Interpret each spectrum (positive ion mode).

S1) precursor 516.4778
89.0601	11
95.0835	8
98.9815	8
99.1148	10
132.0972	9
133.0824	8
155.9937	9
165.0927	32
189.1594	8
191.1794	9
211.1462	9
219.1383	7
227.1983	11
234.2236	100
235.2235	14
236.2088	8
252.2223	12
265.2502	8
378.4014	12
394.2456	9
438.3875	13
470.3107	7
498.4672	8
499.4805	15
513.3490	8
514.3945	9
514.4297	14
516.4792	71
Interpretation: By mass alone: 89.0601 C4H9O2+. No confident formula. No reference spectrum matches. Eluted at 9.1 min.

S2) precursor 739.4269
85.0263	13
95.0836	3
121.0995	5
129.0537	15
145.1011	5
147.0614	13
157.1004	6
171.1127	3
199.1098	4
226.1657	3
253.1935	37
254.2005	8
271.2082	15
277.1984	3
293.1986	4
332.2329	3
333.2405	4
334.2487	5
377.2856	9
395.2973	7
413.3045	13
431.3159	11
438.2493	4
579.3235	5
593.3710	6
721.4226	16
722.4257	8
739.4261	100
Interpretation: Ion formula probably C39H63O13+. Class: Steroids and steroid derivatives. Eluted at 4.4 min.
Annotated peaks: 121.0995: C9H13+; 129.0537: C6H9O3+; 145.1011: C11H13+; 157.1004: C12H13+; 199.1098: C14H15O+; 253.1935: C19H25+; 254.2005: C19H26+•; 277.1984: C14H29O5+; 333.2405: C21H33O3+; 334.2487: C21H34O3+•; 377.2856: C20H41O6+; 395.2973: C20H43O7+; 413.3045: C27H41O3+; 739.4261: C39H63O13+ precursor
Possible structures for C39H62O13 [M+H]+ (probability): CC1OC(OC2C(OC3CCC4(C)C(=CCC5C4CCC4(C)C5CC5OC6(CCC(C)(CO)O6)C(C)C54)C3)OC(CO)C(O)C2O)C(O)C(O)C1O (0.04); CC1OC(OC2C(OC3CCC4(C)C(=CCC5C4CCC4(C)C5CC5OC6(CCC(CO)CO6)C(C)C54)C3)OC(CO)C(O)C2O)C(O)C(O)C1O (0.04); CC(C)=CC1C(O)OC2CC3C4CC=C5CC(OC6OC(CO)C(O)C(O)C6OC6OC(C)C(O)C(O)C6O)CCC5(C)C4CCC3(CO)C2C1C (0.04); none of these (0.88)

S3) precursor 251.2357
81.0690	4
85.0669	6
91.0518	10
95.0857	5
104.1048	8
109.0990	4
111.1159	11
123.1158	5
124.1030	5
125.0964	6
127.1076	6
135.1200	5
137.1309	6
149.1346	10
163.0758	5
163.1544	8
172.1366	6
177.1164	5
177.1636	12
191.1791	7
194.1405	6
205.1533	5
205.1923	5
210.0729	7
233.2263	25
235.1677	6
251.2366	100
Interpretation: Ion formula C17H31O+; adduct and structure open. Eluted at 7.5 min.

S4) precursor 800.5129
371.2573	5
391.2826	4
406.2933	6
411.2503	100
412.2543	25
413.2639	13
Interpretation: Ion formula probably C48H72NaO8+. What was isolated is the M+1 isotope of that ion. Eluted at 5.1 min.

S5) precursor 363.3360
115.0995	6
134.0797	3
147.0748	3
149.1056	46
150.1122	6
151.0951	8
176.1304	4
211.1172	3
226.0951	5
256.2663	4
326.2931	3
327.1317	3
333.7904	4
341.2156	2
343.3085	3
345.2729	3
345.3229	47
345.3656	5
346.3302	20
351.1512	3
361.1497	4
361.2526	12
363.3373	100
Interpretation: Neutral losses: H2O to 345.3229. Formula candidates: C23H43N2O+ (42% of fragment height). If right, neutral C23H42N2O, [M+H]+. Assuming C23H43N2O+: fragments: 345.3229 C23H41N2+, 149.1056 C9H13N2+. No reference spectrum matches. Eluted at 7.4 min.

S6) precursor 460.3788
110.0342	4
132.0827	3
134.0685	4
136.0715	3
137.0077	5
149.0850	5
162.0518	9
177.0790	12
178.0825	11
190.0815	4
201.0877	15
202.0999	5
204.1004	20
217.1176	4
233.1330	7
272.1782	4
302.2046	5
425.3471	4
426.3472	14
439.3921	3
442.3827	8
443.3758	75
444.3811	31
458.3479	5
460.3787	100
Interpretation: Ion formula probably C29H50NO3+. Eluted at 9.6 min.
Annotated peaks: 204.1004: C12H14NO2+; 426.3472: C29H46O2+•; 443.3758: C29H49NO2+•; 460.3787: C29H50NO3+ precursor

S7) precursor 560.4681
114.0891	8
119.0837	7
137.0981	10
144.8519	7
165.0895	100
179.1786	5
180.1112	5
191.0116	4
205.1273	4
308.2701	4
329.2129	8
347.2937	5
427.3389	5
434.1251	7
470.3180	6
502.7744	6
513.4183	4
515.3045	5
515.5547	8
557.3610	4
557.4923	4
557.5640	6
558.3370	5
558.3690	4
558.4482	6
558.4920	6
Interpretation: Ion formula probably C35H62NO4+. Class: Prenol lipids. Eluted at 10.2 min.
Annotated peaks: 119.0837: C9H11+; 165.0895: C10H13O2+; 179.1786: C13H23+; 347.2937: C23H39O2+
Possible structures for C35H58O4 [M+NH4]+ (probability): C=C(C)CCOC(=O)Oc1c(C)c(C)c2c(c1C)CCC(C)(CCCC(C)CCCC(C)CCCC(C)C)O2 (0.14); CCC(=O)CCC(=O)Oc1c(C)c(C)c2c(c1C)CCC(C)(CCCC(C)CCCC(C)CCCC(C)C)O2 (0.13); CC(C)=CCOC(=O)Oc1c(C)c(C)c2c(c1C)CCC(C)(CCCC(C)CCCC(C)CCCC(C)C)O2 (0.08); none of these (0.65)

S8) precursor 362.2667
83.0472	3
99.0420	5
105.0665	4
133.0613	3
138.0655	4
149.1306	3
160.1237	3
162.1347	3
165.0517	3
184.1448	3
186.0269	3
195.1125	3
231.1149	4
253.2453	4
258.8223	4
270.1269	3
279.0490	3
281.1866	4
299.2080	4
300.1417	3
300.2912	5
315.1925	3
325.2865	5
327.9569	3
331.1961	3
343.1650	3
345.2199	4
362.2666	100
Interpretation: Ion formula C20H37NNaO3+; adduct and structure open. This ion alone may not settle the call. Eluted at 4.9 min.

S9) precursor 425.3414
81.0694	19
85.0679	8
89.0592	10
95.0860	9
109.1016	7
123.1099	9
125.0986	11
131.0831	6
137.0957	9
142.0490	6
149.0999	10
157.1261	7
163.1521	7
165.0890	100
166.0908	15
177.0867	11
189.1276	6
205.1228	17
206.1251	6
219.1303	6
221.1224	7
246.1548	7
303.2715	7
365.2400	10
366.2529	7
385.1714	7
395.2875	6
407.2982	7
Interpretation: Tentatively alpha-Tocotrienol, CC(C)=CCCC(C)=CCCC(C)=CCCC1(C)CCc2c(C)c(O)c(C)c(C)c2O1 or a related isomer (C29H44O2, [M+H]+). Class: Prenol lipids. Eluted at 6.0 min.
Annotated peaks: 81.0694: C6H9+; 95.0860: C7H11+; 109.1016: C8H13+; 137.0957: C9H13O+; 165.0890: C10H13O2+
Possible structures for C29H44O2 [M+H]+ (probability): alpha-Tocotrienol, CC(C)=CCCC(C)=CCCC(C)=CCCC1(C)CCc2c(C)c(O)c(C)c(C)c2O1 (0.29); C=C(C)CCCC(C)=CCCC(C)=CCCC1(C)CCc2c(C)c(O)c(C)c(C)c2O1 (0.12); CC(=CCCC(C)=CCCC1(C)CCc2c(C)c(O)c(C)c(C)c2O1)CC=CC(C)C (0.05); none of these (0.54)

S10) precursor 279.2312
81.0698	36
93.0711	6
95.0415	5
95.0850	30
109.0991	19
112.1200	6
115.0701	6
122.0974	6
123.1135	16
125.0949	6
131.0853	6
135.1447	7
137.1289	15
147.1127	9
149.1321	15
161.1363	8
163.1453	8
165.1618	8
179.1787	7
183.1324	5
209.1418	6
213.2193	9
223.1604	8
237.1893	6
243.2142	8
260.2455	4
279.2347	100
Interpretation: By mass alone: 149.1321 C11H17+, 95.0850 C7H11+, 81.0698 C6H9+. No confident formula. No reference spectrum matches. Eluted at 8.4 min.

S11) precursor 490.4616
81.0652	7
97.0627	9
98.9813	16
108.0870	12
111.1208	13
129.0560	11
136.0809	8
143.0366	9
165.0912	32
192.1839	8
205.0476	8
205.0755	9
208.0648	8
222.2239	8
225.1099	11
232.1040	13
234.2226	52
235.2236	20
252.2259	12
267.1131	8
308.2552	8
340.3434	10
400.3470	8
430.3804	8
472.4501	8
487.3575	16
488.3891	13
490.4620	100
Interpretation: Ion formula probably C32H60NO2+. A better scan would help confirm this. Eluted at 9.0 min.

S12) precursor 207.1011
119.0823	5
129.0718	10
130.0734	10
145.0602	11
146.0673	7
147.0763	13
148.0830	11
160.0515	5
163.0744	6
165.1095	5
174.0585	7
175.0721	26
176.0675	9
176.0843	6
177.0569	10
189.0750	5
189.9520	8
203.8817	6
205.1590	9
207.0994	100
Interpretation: Ion formula C12H15O3+; adduct and structure open. Eluted at 4.6 min.

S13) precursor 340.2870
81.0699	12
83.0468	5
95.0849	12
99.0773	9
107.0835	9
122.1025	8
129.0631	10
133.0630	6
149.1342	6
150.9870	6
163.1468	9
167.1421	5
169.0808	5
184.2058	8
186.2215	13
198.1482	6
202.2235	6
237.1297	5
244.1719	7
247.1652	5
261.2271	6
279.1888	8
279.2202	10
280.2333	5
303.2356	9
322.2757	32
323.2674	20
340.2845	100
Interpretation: Ion formula probably C20H38NO3+. A better scan would help confirm this. Eluted at 5.5 min.

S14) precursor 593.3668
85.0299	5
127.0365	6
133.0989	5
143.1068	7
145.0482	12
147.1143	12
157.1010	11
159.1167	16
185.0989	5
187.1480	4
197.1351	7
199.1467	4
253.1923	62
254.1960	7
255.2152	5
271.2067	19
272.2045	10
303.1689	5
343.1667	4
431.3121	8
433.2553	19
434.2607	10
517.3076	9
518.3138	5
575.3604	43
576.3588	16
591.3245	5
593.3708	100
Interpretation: Neutral losses: C6H10O5 to 431.3121. By mass alone: 159.1167 C12H15+, 157.1010 C12H13+, 143.1068 C8H15O2+. No confident formula. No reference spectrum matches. Eluted at 4.7 min.

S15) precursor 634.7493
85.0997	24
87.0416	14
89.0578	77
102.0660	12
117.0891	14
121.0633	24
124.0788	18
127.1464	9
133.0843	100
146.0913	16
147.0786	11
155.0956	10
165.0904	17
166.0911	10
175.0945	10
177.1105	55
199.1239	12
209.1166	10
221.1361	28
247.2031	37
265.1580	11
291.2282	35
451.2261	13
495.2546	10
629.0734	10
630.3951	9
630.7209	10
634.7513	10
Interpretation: By mass alone: 127.1464 C9H19+, 85.0997 C6H13+. No confident formula. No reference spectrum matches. Eluted at 6.1 min.

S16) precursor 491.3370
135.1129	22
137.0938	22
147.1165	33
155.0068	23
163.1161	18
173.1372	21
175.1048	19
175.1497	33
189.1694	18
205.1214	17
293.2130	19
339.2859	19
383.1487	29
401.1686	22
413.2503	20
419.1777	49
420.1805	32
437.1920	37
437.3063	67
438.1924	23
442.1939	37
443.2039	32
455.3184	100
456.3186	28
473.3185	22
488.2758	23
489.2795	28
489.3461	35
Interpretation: Ion formula probably C29H47O6+. Some main peaks are unassigned, so the spectrum may be mixed. Eluted at 5.7 min.

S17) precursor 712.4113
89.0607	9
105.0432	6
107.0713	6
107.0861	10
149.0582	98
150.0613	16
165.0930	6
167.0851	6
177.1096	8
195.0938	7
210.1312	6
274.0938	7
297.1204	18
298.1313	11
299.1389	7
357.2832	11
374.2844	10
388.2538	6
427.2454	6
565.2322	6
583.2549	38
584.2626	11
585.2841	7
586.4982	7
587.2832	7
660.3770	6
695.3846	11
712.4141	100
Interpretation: Neutral losses: NH3 to 695.3846. No confident formula. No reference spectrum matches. Eluted at 4.1 min.

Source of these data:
Species: Homo sapiens
Mass spectrometer: maXis impact HD
Preparation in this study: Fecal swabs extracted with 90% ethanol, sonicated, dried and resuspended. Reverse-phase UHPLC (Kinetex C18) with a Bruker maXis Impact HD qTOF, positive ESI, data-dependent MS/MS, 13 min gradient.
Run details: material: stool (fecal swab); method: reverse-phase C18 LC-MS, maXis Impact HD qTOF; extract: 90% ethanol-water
Title: American Gut Phase 1 - Metabolomics
Keywords: human, stool, fecal, metabolome
